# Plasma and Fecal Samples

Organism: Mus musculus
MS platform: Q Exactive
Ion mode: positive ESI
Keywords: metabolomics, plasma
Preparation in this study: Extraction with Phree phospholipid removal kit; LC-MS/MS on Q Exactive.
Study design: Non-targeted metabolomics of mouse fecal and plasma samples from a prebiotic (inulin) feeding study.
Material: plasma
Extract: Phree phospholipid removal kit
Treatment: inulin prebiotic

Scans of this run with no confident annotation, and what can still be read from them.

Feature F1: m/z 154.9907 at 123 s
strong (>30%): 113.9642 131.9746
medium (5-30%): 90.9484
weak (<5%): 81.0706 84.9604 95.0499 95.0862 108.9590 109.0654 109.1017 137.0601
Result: Reads as iron adduct ion (FeC4H7N2O+).

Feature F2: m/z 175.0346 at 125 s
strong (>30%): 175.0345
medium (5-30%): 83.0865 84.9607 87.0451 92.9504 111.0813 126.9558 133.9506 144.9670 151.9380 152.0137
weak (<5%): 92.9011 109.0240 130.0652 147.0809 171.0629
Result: Likely inorganic or metal-containing ion.

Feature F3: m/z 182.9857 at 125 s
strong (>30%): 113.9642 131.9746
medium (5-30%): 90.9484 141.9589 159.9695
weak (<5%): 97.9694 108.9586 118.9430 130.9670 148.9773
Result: Likely inorganic or metal-containing ion.

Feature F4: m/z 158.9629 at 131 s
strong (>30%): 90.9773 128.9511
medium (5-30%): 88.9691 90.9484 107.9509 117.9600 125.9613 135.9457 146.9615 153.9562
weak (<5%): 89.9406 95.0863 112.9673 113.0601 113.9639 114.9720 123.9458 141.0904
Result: Likely inorganic or metal-containing ion.

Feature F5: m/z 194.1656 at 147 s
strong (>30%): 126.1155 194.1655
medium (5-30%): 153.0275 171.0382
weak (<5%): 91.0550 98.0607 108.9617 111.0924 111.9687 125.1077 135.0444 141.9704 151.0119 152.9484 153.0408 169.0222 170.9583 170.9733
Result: Tentative composition C11H20N3+. The call may need more than this one scan.
Annotated peaks: 194.1655 precursor; 125.1077 C7H13N2+; 111.0924 C6H11N2+; 91.0550 C7H7+

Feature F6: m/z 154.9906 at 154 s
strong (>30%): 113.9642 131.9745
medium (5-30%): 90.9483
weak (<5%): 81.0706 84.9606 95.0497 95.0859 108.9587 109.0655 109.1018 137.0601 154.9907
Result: Reads as iron adduct ion (FeC4H7N2O+).

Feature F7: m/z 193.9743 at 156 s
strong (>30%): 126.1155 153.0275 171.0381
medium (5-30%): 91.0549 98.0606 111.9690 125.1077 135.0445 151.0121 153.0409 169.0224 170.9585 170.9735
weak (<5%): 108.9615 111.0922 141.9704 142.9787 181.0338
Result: Unassigned.

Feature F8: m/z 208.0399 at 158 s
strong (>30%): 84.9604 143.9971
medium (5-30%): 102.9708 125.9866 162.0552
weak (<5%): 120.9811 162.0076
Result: Reads as calcium adduct ion (CaC7H10N3O2+).

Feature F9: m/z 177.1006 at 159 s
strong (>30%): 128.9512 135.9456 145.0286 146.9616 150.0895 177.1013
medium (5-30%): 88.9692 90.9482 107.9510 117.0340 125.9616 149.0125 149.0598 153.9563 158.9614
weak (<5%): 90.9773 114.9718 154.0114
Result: Tentative composition C8H14N2NaO+. This ion alone may not settle the call. Some main peaks are unassigned, so the spectrum may be mixed.

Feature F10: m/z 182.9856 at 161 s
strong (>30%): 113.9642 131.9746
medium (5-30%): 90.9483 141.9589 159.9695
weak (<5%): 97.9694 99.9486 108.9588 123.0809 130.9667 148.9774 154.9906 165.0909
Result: Likely inorganic or metal-containing ion.

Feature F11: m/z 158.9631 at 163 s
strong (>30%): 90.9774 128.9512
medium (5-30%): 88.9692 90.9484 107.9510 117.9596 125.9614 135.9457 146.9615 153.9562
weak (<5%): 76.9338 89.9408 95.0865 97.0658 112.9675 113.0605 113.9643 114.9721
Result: Likely inorganic or metal-containing ion.

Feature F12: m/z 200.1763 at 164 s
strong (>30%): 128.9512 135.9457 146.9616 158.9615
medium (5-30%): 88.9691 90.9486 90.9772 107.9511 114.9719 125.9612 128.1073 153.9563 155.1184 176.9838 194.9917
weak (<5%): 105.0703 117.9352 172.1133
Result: Small ions: 155.1184 C8H15N2O+, 128.1073 C7H14NO+.

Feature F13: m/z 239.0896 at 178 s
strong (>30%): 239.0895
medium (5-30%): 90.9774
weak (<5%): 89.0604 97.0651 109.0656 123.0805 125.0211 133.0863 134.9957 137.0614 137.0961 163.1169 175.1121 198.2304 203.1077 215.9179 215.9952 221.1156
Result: Tentative composition C10H16NaO5+. A better scan would help confirm this.

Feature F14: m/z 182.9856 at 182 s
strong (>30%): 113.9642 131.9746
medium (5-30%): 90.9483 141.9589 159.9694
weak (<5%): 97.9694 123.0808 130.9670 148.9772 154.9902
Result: Likely inorganic or metal-containing ion.

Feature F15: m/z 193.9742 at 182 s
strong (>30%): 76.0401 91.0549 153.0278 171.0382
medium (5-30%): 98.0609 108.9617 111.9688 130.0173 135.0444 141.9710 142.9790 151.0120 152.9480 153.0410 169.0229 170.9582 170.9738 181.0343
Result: Unassigned.

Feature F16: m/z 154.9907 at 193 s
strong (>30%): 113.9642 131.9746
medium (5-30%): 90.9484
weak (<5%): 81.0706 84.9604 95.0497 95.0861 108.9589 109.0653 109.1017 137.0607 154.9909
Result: Reads as iron adduct ion (FeC4H7N2O+).

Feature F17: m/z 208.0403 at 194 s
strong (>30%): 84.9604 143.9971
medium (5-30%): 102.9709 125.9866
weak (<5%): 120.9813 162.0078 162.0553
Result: Reads as calcium adduct ion (CaC7H10N3O2+).

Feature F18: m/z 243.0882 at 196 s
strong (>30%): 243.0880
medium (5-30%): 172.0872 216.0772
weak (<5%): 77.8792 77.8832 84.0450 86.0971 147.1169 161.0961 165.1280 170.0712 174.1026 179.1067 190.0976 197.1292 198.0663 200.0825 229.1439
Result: Likely lumichrome, Cc1cc2nc3[nH]c(=O)[nH]c(=O)c3nc2cc1C (C12H10N4O2, [M+H]+). Class: Pteridines and derivatives.
Chance of each structure for C12H10N4O2 [M+H]+: 0.75 lumichrome, Cc1cc2nc3[nH]c(=O)[nH]c(=O)c3nc2cc1C; 0.25 other
Annotated peaks: 243.0880 precursor; 216.0772 C11H10N3O2+; 200.0825 C11H10N3O+; 198.0663 C11H8N3O+; 172.0872 C10H10N3+; 170.0712 C10H8N3+; 84.0450 C4H6NO+

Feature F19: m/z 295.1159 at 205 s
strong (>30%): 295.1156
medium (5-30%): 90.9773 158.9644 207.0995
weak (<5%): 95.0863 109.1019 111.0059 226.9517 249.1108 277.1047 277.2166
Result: Tentative composition C13H20NaO6+. The call may need more than this one scan.

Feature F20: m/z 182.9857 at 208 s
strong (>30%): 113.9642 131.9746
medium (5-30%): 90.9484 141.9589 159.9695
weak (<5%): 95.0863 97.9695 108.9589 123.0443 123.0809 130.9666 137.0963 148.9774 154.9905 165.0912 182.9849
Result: Likely inorganic or metal-containing ion.

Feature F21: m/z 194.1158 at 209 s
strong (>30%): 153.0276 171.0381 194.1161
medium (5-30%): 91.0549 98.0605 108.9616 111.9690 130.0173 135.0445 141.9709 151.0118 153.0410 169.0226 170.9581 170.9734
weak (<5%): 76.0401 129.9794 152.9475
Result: The ion is C9H17NNaO2+. This ion alone may not settle the call.

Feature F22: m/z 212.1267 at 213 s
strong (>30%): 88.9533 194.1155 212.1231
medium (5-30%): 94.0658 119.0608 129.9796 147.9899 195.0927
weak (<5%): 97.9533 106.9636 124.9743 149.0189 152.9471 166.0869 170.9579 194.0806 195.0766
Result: Mass differences fit H2O to 194.1155.

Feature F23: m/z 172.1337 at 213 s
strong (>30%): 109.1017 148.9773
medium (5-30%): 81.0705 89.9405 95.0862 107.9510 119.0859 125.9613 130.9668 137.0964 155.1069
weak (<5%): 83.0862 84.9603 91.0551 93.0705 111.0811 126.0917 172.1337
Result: Likely formula C9H14O2 ([M+NH4]+, ion C9H18NO2+).
Annotated peaks: 172.1337 precursor; 155.1069 C9H15O2+; 137.0964 C9H13O+; 119.0859 C9H11+; 109.1017 C8H13+; 95.0862 C7H11+; 83.0862 C6H11+; 81.0705 C6H9+

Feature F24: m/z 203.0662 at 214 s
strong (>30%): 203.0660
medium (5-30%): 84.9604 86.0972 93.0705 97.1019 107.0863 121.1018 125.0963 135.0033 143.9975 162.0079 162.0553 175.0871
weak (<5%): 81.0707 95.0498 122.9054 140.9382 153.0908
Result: Mass differences fit C5H8 to 135.0033.

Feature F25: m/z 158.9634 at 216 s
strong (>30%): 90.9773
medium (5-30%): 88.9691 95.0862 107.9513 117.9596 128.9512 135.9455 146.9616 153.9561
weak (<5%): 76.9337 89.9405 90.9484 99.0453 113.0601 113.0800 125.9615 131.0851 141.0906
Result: Likely inorganic or metal-containing ion.
